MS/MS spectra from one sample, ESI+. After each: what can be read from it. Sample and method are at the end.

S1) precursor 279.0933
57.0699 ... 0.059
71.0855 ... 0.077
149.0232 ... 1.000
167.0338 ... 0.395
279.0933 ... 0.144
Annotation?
No annotation. The spectrum may be mixed. Eluted at 1012 s. Energy setting: 21.

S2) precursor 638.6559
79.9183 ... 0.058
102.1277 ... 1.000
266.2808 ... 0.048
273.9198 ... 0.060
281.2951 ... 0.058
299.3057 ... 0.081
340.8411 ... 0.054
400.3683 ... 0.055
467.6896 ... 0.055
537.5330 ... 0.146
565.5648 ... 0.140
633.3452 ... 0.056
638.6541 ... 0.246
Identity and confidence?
Candidate ion formulas, none certain: C40H84N3O2+ 0.27. Eluted at 1013 s. Energy setting: 21.

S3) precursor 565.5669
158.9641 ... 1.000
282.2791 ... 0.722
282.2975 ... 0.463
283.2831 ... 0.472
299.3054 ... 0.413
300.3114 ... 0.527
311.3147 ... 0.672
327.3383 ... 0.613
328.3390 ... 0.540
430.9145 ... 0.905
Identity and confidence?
The ion is C36H73N2O2+. Much of the strong signal is not assigned to this ion. Eluted at 1013 s. Energy setting: 21.

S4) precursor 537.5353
108.8584 ... 0.022
162.1701 ... 0.020
281.2951 ... 0.264 C18H37N2+
282.2790 ... 0.458 C18H36NO+
299.3054 ... 0.362 C18H39N2O+
537.5350 ... 1.000 C34H69N2O2+ precursor
What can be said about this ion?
[M+H]+ of C34H68N2O2; a weak lead is N-[2-(hexadecanoylamino)ethyl]hexadecanamide, CCCCCCCCCCCCCCCC(=O)NCCNC(=O)CCCCCCCCCCCCCCC or something close to it. Likely class: Fatty Acyls. Estimated probability 0.51. Eluted at 1014 s. Energy setting: 21.
Structure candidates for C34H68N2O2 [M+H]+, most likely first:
- N-[2-(hexadecanoylamino)ethyl]hexadecanamide, CCCCCCCCCCCCCCCC(=O)NCCNC(=O)CCCCCCCCCCCCCCC, p=0.40
- none of these, p=0.60

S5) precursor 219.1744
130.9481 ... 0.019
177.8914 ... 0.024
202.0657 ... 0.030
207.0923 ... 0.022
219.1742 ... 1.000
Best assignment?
Ion formula probably C15H23O+. A better scan would help confirm this. Eluted at 1014 s. Energy setting: 21.

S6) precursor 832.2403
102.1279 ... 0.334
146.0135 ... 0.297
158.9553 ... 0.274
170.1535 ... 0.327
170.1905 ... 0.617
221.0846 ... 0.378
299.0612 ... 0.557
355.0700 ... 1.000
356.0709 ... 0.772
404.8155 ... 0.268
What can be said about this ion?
Likely siloxane background ion. A better scan would help confirm this. Estimated probability 0.93. Eluted at 1014 s. Energy setting: 21.

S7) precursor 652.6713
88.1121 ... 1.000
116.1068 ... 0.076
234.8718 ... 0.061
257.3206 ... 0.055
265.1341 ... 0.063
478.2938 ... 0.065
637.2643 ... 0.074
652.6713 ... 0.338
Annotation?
Candidate ion formulas, none certain: C41H86N3O2+ 0.33. Eluted at 1015 s. Energy setting: 21.

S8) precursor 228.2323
54.0586 ... 0.026
168.1748 ... 0.129 C11H22N+ (C3H8O lost)
171.9230 ... 0.027
228.2321 ... 1.000 C14H30NO+ precursor
Best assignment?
Ion formula probably C14H30NO+. Estimated probability 0.89. Eluted at 1015 s. Energy setting: 21.

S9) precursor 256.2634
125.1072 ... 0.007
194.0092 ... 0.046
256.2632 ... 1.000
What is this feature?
The ion is C16H34NO+. May be an in-source fragment. Eluted at 1015 s. Energy setting: 21.

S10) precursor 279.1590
57.0699 ... 0.062 C4H9+
71.0855 ... 0.093 C5H11+
149.0232 ... 1.000 C8H5O3+
167.0339 ... 0.407 C8H7O4+
279.1587 ... 0.073 C16H23O4+ precursor
Which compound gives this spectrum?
Tentatively MEHP, CCCCC(CC)COC(=O)c1ccccc1C(=O)O (C16H22O4, [M+H]+). Likely class: Benzene and substituted derivatives. Estimated probability 0.67. Eluted at 1015 s. Energy setting: 21.
Structure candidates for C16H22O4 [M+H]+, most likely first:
- MEHP, CCCCC(CC)COC(=O)c1ccccc1C(=O)O, p=0.67
- Octyl hydrogen phthalate, CCCCCCCCOC(=O)c1ccccc1C(=O)O, p=0.04
- none of these, p=0.29

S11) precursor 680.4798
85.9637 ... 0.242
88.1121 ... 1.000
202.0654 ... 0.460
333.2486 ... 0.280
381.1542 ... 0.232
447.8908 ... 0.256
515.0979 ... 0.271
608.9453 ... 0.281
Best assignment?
Ion formula probably C42H67NO4P+. This ion alone may not settle the call. Eluted at 1016 s. Energy setting: 21.

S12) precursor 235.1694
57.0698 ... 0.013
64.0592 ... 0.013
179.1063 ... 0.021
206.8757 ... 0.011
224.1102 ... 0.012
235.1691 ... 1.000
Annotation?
The ion is C15H23O2+. Eluted at 1016 s. Energy setting: 21.

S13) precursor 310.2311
53.9408 ... 0.014
79.9744 ... 0.015
102.0960 ... 0.013
125.1072 ... 0.204 C7H13N2+
198.2381 ... 0.014
202.0078 ... 0.014
207.1855 ... 0.504 C13H23N2+
207.7623 ... 0.012
310.2310 ... 1.000 C17H32N3S+ precursor
What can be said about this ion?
Tentatively N,N'-dicyclohexylthiomorpholine-4-carboximidamide, C1CCC(N=C(NC2CCCCC2)N2CCSCC2)CC1 (C17H31N3S, [M+H]+). A better scan would help confirm this. Estimated probability 0.52. Eluted at 1016 s. Energy setting: 21.
Structure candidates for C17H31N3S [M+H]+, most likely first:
- N,N'-dicyclohexylthiomorpholine-4-carboximidamide, C1CCC(N=C(NC2CCCCC2)N2CCSCC2)CC1, p=0.52
- none of these, p=0.48

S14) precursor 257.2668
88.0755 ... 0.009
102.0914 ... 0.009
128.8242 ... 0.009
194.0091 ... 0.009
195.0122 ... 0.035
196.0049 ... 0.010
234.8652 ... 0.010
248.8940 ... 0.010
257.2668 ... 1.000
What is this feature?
No annotation. Eluted at 1016 s. Energy setting: 21.

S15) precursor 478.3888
71.0856 ... 0.070 C5H11+
88.1121 ... 1.000 C5H14N+
103.0690 ... 0.024
116.1249 ... 0.024
260.7799 ... 0.023
291.1637 ... 0.026
340.6765 ... 0.026
412.8762 ... 0.024
478.3898 ... 0.099 C29H52NO4+ precursor
Which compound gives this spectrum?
Ion formula probably C29H52NO4+. Likely class: Steroids and steroid derivatives. Estimated probability 0.86. Eluted at 1017 s. Energy setting: 21.

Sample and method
Species: Homo sapiens; human cytomegalovirus
Acquired on: Thermo Orbitrap Exploris 240
Study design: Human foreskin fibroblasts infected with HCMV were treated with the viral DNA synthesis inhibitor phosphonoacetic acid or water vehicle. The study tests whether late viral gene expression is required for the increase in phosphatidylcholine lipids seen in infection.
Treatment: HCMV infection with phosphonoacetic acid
Time: 72 hours post infection
Method: positive mode, reversed phase C18
Dose: 100 ug/mL
Strain: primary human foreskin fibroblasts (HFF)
Material: cultured primary fibroblast cells
Title: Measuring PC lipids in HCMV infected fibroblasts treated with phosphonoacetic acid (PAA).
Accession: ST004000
